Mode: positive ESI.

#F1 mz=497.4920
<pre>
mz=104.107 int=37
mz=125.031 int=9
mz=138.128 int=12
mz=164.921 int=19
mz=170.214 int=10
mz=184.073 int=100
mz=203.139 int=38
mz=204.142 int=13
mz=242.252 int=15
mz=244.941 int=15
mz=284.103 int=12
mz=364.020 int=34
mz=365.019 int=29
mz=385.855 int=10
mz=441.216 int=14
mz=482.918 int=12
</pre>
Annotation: Low-mass fragments fit 138.128 C9H16N+, 104.107 C5H14NO+. Observed at 20.4 min.

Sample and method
Sample origin: Homo sapiens
MS platform: LTQ Orbitrap Velos
Run details: treatment: MERS-CoV expressing RFP infection; material: Calu-3 2B4 cells; method: lipidomics, positive mode; time: 24 hours
Project: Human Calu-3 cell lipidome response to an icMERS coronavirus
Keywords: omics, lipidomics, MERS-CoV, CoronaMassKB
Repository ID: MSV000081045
